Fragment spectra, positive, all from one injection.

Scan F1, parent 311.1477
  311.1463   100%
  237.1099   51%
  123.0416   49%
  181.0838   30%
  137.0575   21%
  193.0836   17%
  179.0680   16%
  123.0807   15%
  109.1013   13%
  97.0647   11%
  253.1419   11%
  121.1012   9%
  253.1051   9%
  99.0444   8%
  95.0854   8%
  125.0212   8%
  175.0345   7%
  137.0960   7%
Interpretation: Likely formula C14H24O6 ([M+Na]+, ion C14H24NaO6+). (p = 0.84). Retention time: 357 s.
Peaks: 95.0854 C7H11+ | 97.0647 C6H9O+ | 99.0444 C5H7O2+ | 109.1013 C8H13+ | 121.1012 C9H13+ | 125.0212 C4H6NaO3+ | 137.0960 C9H13O+ | 179.0680 C8H12NaO3+ | 181.0838 C8H14NaO3+ | 193.0836 C9H14NaO3+ | 237.1099 C11H18NaO4+ (loss of C3H6O2) | 253.1051 C11H18NaO5+ (loss of C3H6O) | 253.1419 C12H22NaO4+ (loss of C2H2O2) | 311.1463 C14H24NaO6+ precursor

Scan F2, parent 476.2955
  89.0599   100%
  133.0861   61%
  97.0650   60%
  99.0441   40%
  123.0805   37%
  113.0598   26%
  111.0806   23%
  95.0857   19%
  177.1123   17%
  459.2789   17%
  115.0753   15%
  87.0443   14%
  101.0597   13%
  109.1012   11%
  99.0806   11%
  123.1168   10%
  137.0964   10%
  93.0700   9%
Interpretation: Small ions: 137.0964 C9H13O+, 133.0861 C6H13O3+, 123.1168 C9H15+, 115.0753 C6H11O2+, 113.0598 C6H9O2+, 111.0806 C7H11O+, 109.1012 C8H13+, 101.0597 C5H9O2+, 99.0806 C6H11O+, 99.0441 C5H7O2+, 97.0650 C6H9O+, 95.0857 C7H11+, 93.0700 C7H9+, 89.0599 C4H9O2+, 87.0443 C4H7O2+. Possible markers: 133.0861 (polyethylene glycol unit), 89.0599 (polyethylene glycol unit). Retention time: 357 s.

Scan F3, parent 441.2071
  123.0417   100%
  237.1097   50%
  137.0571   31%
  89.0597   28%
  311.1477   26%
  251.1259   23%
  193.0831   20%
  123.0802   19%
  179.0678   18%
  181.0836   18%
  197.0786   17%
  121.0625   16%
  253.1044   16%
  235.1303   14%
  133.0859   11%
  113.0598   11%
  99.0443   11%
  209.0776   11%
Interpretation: Small ions: 133.0859 C6H13O3+, 113.0598 C6H9O2+, 99.0443 C5H7O2+, 89.0597 C4H9O2+. Possible markers: 89.0597 (polyethylene glycol unit). Retention time: 358 s.

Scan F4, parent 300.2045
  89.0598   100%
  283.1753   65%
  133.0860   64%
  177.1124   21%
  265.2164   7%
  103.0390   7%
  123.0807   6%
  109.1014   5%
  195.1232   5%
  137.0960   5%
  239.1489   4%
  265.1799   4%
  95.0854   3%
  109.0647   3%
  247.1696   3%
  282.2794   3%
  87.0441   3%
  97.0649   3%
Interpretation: Small ions: 109.1014 C8H13+, 89.0598 C4H9O2+. Possible markers: 89.0598 (polyethylene glycol unit). Retention time: 358 s.

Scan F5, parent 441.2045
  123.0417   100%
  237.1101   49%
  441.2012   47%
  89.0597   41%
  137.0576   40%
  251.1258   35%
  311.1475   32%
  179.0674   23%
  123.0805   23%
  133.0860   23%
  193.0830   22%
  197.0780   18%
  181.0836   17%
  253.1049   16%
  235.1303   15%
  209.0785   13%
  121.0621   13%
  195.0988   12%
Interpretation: Likely magnesium adduct ion: MgC17H34N2O8Na+. (p = 0.56). Retention time: 358 s.

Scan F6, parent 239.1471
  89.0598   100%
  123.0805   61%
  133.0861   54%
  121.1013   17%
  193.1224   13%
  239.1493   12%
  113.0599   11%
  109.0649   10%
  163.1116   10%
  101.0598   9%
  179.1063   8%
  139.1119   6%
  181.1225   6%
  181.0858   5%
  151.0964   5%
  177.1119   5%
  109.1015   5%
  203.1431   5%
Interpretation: Small ions: 163.1116 C11H15O+, 151.0964 C6H15O4+, 139.1119 C9H15O+, 133.0861 C6H13O3+, 121.1013 C9H13+, 109.1015 C8H13+, 109.0649 C7H9O+, 89.0598 C4H9O2+. Possible markers: 133.0861 (polyethylene glycol unit), 89.0598 (polyethylene glycol unit). Retention time: 358 s.

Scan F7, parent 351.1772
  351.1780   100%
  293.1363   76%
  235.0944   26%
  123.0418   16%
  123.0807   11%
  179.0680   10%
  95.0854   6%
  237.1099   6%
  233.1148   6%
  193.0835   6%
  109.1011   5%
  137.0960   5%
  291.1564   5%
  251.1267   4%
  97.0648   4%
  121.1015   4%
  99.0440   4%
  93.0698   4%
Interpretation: Likely formula C17H28O6 ([M+Na]+, ion C17H28NaO6+). (p = 0.84). Retention time: 359 s.
Peaks: 93.0698 C7H9+ | 95.0854 C7H11+ | 97.0648 C6H9O+ | 99.0440 C5H7O2+ | 109.1011 C8H13+ | 121.1015 C9H13+ | 137.0960 C9H13O+ | 179.0680 C8H12NaO3+ | 193.0835 C9H14NaO3+ | 233.1148 C12H18NaO3+ | 235.0944 C11H16NaO4+ | 237.1099 C11H18NaO4+ | 291.1564 C15H24NaO4+ (loss of C2H4O2) | 293.1363 C14H22NaO5+ (loss of C3H6O) | 351.1780 C17H28NaO6+ precursor

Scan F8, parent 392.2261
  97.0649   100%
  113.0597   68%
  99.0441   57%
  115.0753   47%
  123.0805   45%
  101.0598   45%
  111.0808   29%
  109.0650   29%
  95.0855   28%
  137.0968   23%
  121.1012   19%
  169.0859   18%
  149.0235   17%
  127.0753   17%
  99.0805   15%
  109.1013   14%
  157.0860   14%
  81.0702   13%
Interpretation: Tentative composition C18H34NO8+. (p = 0.64). Retention time: 359 s.
Peaks: 81.0702 C6H9+ | 95.0855 C7H11+ | 97.0649 C6H9O+ | 99.0441 C5H7O2+ | 99.0805 C6H11O+ | 101.0598 C5H9O2+ | 109.0650 C7H9O+ | 109.1013 C8H13+ | 111.0808 C7H11O+ | 113.0597 C6H9O2+ | 115.0753 C6H11O2+ | 121.1012 C9H13+ | 127.0753 C7H11O2+ | 137.0968 C9H13O+ | 149.0235 C8H5O3+ | 157.0860 C8H13O3+ | 169.0859 C9H13O3+

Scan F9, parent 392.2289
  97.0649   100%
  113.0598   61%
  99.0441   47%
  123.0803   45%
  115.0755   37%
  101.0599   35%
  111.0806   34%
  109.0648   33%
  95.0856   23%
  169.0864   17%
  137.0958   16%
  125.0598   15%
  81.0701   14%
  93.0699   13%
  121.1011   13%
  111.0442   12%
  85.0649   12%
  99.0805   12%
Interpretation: Tentative composition C18H34NO8+. (p = 0.64). Retention time: 360 s.
Peaks: 81.0701 C6H9+ | 85.0649 C5H9O+ | 93.0699 C7H9+ | 95.0856 C7H11+ | 97.0649 C6H9O+ | 99.0441 C5H7O2+ | 99.0805 C6H11O+ | 101.0599 C5H9O2+ | 109.0648 C7H9O+ | 111.0442 C6H7O2+ | 111.0806 C7H11O+ | 113.0598 C6H9O2+ | 115.0755 C6H11O2+ | 121.1011 C9H13+ | 125.0598 C7H9O2+ | 137.0958 C9H13O+ | 169.0864 C9H13O3+

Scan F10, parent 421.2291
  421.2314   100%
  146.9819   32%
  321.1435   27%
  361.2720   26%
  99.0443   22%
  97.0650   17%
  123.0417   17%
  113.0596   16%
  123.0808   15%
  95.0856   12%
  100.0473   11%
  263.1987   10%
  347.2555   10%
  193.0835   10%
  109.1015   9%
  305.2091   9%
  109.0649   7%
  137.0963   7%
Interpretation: Small ions: 137.0963 C9H13O+, 113.0596 C6H9O2+, 109.1015 C8H13+, 109.0649 C7H9O+, 99.0443 C5H7O2+, 97.0650 C6H9O+, 95.0856 C7H11+. Retention time: 360 s.

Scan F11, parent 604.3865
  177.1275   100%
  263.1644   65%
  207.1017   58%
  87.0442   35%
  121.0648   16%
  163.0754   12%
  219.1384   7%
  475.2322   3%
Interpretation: [M+NH4]+ of C34H50O8, probably Cc1cc(CCC(=O)OCCOCCOCCOC(=O)CCc2cc(C)c(O)c(C(C)(C)C)c2)cc(C(C)(C)C)c1O. (p = 0.85). Retention time: 361 s.
Peaks: 87.0442 C4H7O2+ | 121.0648 C8H9O+ | 163.0754 C10H11O2+ | 177.1275 C12H17O+ (*Cc1cc(C)c(O)c(C(C)(C)C)c1) | 207.1017 C12H15O3+ | 219.1384 C14H19O2+ (*C(=O)CCc1cc(C)c(O)c(C(C)(C)C)c1) | 263.1644 C16H23O3+ (*CCOC(=O)CCc1cc(C)c(O)c(C(C)(C)C)c1)
Possible structures for C34H50O8 [M+NH4]+ (probability): Cc1cc(CCC(=O)OCCOCCOCCOC(=O)CCc2cc(C)c(O)c(C(C)(C)C)c2)cc(C(C)(C)C)c1O (0.85) | not listed (0.15)

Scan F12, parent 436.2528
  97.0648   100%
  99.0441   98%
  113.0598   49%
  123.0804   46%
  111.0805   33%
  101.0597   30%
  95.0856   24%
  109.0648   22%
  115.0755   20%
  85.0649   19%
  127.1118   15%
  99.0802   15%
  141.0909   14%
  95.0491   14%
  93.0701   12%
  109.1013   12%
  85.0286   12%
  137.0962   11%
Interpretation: Likely formula C20H34O9 ([M+NH4]+, ion C20H38NO9+). (p = 0.86). Retention time: 362 s.
Peaks: 85.0286 C4H5O2+ | 85.0649 C5H9O+ | 93.0701 C7H9+ | 95.0491 C6H7O+ | 95.0856 C7H11+ | 97.0648 C6H9O+ | 99.0441 C5H7O2+ | 99.0802 C6H11O+ | 101.0597 C5H9O2+ | 109.0648 C7H9O+ | 109.1013 C8H13+ | 111.0805 C7H11O+ | 113.0598 C6H9O2+ | 115.0755 C6H11O2+ | 127.1118 C8H15O+ | 137.0962 C9H13O+ | 141.0909 C8H13O2+

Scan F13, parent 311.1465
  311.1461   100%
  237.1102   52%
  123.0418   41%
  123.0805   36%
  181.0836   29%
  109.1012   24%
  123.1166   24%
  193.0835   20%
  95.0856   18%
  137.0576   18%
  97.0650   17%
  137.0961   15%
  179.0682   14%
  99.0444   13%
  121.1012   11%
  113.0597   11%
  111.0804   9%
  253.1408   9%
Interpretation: Likely formula C14H24O6 ([M+Na]+, ion C14H24NaO6+). (p = 0.80). Retention time: 363 s.
Peaks: 95.0856 C7H11+ | 97.0650 C6H9O+ | 99.0444 C5H7O2+ | 109.1012 C8H13+ | 111.0804 C7H11O+ | 113.0597 C6H9O2+ | 121.1012 C9H13+ | 123.1166 C9H15+ | 137.0961 C9H13O+ | 179.0682 C8H12NaO3+ | 181.0836 C8H14NaO3+ | 193.0835 C9H14NaO3+ | 237.1102 C11H18NaO4+ (loss of C3H6O2) | 253.1408 C12H22NaO4+ (loss of C2H2O2) | 311.1461 C14H24NaO6+ precursor

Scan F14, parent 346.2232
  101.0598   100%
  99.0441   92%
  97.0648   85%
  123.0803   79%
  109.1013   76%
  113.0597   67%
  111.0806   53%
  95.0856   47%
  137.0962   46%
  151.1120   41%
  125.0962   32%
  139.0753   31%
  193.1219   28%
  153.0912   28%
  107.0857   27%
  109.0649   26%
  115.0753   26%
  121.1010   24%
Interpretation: Likely formula C17H28O6 ([M+NH4]+, ion C17H32NO6+). (p = 0.86). Retention time: 364 s.
Peaks: 95.0856 C7H11+ | 97.0648 C6H9O+ | 99.0441 C5H7O2+ | 101.0598 C5H9O2+ | 107.0857 C8H11+ | 109.0649 C7H9O+ | 109.1013 C8H13+ | 111.0806 C7H11O+ | 113.0597 C6H9O2+ | 115.0753 C6H11O2+ | 121.1010 C9H13+ | 125.0962 C8H13O+ | 137.0962 C9H13O+ | 139.0753 C8H11O2+ | 151.1120 C10H15O+ | 153.0912 C9H13O2+

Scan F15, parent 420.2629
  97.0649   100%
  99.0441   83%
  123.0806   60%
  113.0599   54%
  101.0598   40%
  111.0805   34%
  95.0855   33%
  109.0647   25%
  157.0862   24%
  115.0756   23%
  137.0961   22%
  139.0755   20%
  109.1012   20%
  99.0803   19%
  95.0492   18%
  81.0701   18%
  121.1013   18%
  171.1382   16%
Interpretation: Small ions: 171.1382 C10H19O2+, 157.0862 C8H13O3+, 139.0755 C8H11O2+, 137.0961 C9H13O+, 121.1013 C9H13+, 115.0756 C6H11O2+, 113.0599 C6H9O2+, 111.0805 C7H11O+, 109.1012 C8H13+, 109.0647 C7H9O+, 101.0598 C5H9O2+, 99.0803 C6H11O+, 99.0441 C5H7O2+, 97.0649 C6H9O+, 95.0855 C7H11+, 95.0492 C6H7O+, 81.0701 C6H9+. Retention time: 364 s.

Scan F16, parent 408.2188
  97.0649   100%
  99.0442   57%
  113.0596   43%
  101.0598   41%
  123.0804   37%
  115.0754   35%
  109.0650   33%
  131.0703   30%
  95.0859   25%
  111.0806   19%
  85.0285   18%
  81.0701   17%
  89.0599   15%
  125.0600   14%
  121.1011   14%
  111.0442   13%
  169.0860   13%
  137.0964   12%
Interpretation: Small ions: 137.0964 C9H13O+, 131.0703 C6H11O3+, 125.0600 C7H9O2+, 121.1011 C9H13+, 115.0754 C6H11O2+, 113.0596 C6H9O2+, 111.0806 C7H11O+, 111.0442 C6H7O2+, 109.0650 C7H9O+, 101.0598 C5H9O2+, 99.0442 C5H7O2+, 97.0649 C6H9O+, 95.0859 C7H11+, 89.0599 C4H9O2+, 85.0285 C4H5O2+, 81.0701 C6H9+. Retention time: 364 s.

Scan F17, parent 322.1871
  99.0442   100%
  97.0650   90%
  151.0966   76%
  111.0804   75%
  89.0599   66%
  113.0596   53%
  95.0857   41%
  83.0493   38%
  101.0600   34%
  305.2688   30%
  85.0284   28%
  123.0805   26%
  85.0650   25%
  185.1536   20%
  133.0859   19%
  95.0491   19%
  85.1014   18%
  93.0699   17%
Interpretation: Likely formula C14H24O7 ([M+NH4]+, ion C14H28NO7+). (p = 0.74). Retention time: 364 s.
Peaks: 83.0493 C5H7O+ | 85.0284 C4H5O2+ | 85.0650 C5H9O+ | 85.1014 C6H13+ | 89.0599 C4H9O2+ | 93.0699 C7H9+ | 95.0491 C6H7O+ | 95.0857 C7H11+ | 97.0650 C6H9O+ | 99.0442 C5H7O2+ | 101.0600 C5H9O2+ | 111.0804 C7H11O+ | 113.0596 C6H9O2+ | 133.0859 C6H13O3+ | 151.0966 C6H15O4+ | 185.1536 C11H21O2+

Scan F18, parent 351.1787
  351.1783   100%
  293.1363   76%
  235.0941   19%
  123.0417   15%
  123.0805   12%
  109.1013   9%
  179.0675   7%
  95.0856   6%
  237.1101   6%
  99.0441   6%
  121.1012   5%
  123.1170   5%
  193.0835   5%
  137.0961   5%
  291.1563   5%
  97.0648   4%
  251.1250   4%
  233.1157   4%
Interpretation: Likely formula C17H28O6 ([M+Na]+, ion C17H28NaO6+). (p = 0.82). Retention time: 365 s.
Peaks: 95.0856 C7H11+ | 97.0648 C6H9O+ | 99.0441 C5H7O2+ | 109.1013 C8H13+ | 121.1012 C9H13+ | 123.1170 C9H15+ | 137.0961 C9H13O+ | 179.0675 C8H12NaO3+ | 193.0835 C9H14NaO3+ | 233.1157 C12H18NaO3+ | 235.0941 C11H16NaO4+ | 237.1101 C11H18NaO4+ | 251.1250 C12H20NaO4+ | 291.1563 C15H24NaO4+ (loss of C2H4O2) | 293.1363 C14H22NaO5+ (loss of C3H6O) | 351.1783 C17H28NaO6+ precursor

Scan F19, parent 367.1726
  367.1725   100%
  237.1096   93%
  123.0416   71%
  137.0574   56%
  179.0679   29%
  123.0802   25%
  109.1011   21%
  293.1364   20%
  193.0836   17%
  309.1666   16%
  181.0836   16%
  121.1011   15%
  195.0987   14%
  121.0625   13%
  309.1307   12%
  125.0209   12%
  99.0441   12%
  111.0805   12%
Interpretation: Tentative composition C17H28NaO7+. (p = 0.76). Retention time: 365 s.
Peaks: 99.0441 C5H7O2+ | 109.1011 C8H13+ | 111.0805 C7H11O+ | 121.0625 C6H10NaO+ | 121.1011 C9H13+ | 125.0209 C4H6NaO3+ | 179.0679 C8H12NaO3+ | 181.0836 C8H14NaO3+ | 193.0836 C9H14NaO3+ | 195.0987 C9H16NaO3+ | 237.1096 C11H18NaO4+ | 293.1364 C14H22NaO5+ (loss of C3H6O2) | 309.1307 C14H22NaO6+ (loss of C3H6O) | 309.1666 C15H26NaO5+ (loss of C2H2O2) | 367.1725 C17H28NaO7+ precursor

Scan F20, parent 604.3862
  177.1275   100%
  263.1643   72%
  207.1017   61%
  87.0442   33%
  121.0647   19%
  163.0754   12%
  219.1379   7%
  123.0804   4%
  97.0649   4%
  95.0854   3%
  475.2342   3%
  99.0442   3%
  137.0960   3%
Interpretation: [M+NH4]+ of C34H50O8, probably Cc1cc(CCC(=O)OCCOCCOCCOC(=O)CCc2cc(C)c(O)c(C(C)(C)C)c2)cc(C(C)(C)C)c1O. (p = 0.84). Retention time: 367 s.
Peaks: 87.0442 C4H7O2+ | 121.0647 C8H9O+ | 163.0754 C10H11O2+ | 177.1275 C12H17O+ (*Cc1cc(C)c(O)c(C(C)(C)C)c1) | 207.1017 C12H15O3+ | 219.1379 C14H19O2+ (*C(=O)CCc1cc(C)c(O)c(C(C)(C)C)c1) | 263.1643 C16H23O3+ (*CCOC(=O)CCc1cc(C)c(O)c(C(C)(C)C)c1)
Possible structures for C34H50O8 [M+NH4]+ (probability): Cc1cc(CCC(=O)OCCOCCOCCOC(=O)CCc2cc(C)c(O)c(C(C)(C)C)c2)cc(C(C)(C)C)c1O (0.84) | not listed (0.16)

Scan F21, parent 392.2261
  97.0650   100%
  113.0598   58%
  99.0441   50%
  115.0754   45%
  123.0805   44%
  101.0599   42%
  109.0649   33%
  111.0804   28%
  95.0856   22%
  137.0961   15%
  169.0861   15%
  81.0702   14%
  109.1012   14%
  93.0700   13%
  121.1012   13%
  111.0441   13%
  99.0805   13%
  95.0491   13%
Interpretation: Tentative composition C18H34NO8+. (p = 0.64). Retention time: 367 s.
Peaks: 81.0702 C6H9+ | 93.0700 C7H9+ | 95.0491 C6H7O+ | 95.0856 C7H11+ | 97.0650 C6H9O+ | 99.0441 C5H7O2+ | 99.0805 C6H11O+ | 101.0599 C5H9O2+ | 109.0649 C7H9O+ | 109.1012 C8H13+ | 111.0441 C6H7O2+ | 111.0804 C7H11O+ | 113.0598 C6H9O2+ | 115.0754 C6H11O2+ | 121.1012 C9H13+ | 137.0961 C9H13O+ | 169.0861 C9H13O3+

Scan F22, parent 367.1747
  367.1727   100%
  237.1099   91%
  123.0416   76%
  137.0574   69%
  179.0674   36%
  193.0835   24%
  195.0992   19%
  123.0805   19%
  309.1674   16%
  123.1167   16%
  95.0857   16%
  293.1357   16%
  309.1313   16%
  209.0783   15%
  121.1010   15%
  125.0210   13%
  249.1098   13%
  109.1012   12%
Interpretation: Likely formula C17H28O7 ([M+Na]+, ion C17H28NaO7+). (p = 0.80). Retention time: 367 s.
Peaks: 95.0857 C7H11+ | 109.1012 C8H13+ | 121.1010 C9H13+ | 123.1167 C9H15+ | 125.0210 C4H6NaO3+ | 179.0674 C8H12NaO3+ | 193.0835 C9H14NaO3+ | 195.0992 C9H16NaO3+ | 209.0783 C9H14NaO4+ | 237.1099 C11H18NaO4+ | 249.1098 C12H18NaO4+ | 293.1357 C14H22NaO5+ (loss of C3H6O2) | 309.1313 C14H22NaO6+ (loss of C3H6O) | 309.1674 C15H26NaO5+ (loss of C2H2O2) | 367.1727 C17H28NaO7+ precursor

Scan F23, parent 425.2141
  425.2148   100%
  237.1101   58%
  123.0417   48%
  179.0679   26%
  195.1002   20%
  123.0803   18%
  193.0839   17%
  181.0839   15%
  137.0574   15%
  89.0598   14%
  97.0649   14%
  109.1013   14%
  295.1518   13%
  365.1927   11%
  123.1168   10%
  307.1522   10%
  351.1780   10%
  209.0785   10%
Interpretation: Likely formula C20H34O8 ([M+Na]+, ion C20H34NaO8+). (p = 0.89). Retention time: 368 s.
Peaks: 89.0598 C4H9O2+ | 97.0649 C6H9O+ | 109.1013 C8H13+ | 123.1168 C9H15+ | 179.0679 C8H12NaO3+ | 181.0839 C8H14NaO3+ | 193.0839 C9H14NaO3+ | 195.1002 C9H16NaO3+ | 209.0785 C9H14NaO4+ | 237.1101 C11H18NaO4+ | 295.1518 C14H24NaO5+ | 307.1522 C15H24NaO5+ | 351.1780 C17H28NaO6+ (loss of C3H6O2) | 365.1927 C18H30NaO6+ (loss of C2H4O2) | 425.2148 C20H34NaO8+ precursor

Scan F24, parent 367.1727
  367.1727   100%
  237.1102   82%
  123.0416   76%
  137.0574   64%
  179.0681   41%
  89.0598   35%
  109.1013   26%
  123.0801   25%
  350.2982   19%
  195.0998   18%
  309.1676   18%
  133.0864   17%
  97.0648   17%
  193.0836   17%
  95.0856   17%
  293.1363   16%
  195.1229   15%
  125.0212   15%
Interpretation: Tentative composition C17H28NaO7+. (p = 0.76). Retention time: 368 s.
Peaks: 89.0598 C4H9O2+ | 95.0856 C7H11+ | 97.0648 C6H9O+ | 109.1013 C8H13+ | 125.0212 C4H6NaO3+ | 133.0864 C6H13O3+ | 179.0681 C8H12NaO3+ | 193.0836 C9H14NaO3+ | 195.0998 C9H16NaO3+ | 195.1229 C8H19O5+ | 237.1102 C11H18NaO4+ | 293.1363 C14H22NaO5+ (loss of C3H6O2) | 309.1676 C15H26NaO5+ (loss of C2H2O2) | 367.1727 C17H28NaO7+ precursor

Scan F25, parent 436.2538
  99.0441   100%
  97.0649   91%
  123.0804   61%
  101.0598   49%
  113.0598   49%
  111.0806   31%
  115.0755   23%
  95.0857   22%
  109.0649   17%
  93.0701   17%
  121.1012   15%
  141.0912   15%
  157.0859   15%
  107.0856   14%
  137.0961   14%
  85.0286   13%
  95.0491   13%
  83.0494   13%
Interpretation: Likely formula C20H34O9 ([M+NH4]+, ion C20H38NO9+). (p = 0.87). Retention time: 368 s.
Peaks: 83.0494 C5H7O+ | 85.0286 C4H5O2+ | 93.0701 C7H9+ | 95.0491 C6H7O+ | 95.0857 C7H11+ | 97.0649 C6H9O+ | 99.0441 C5H7O2+ | 101.0598 C5H9O2+ | 107.0856 C8H11+ | 109.0649 C7H9O+ | 111.0806 C7H11O+ | 113.0598 C6H9O2+ | 115.0755 C6H11O2+ | 121.1012 C9H13+ | 137.0961 C9H13O+ | 141.0912 C8H13O2+ | 157.0859 C8H13O3+

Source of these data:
Mass spectrometer: Q Exactive
Sample: run type: blank
Title: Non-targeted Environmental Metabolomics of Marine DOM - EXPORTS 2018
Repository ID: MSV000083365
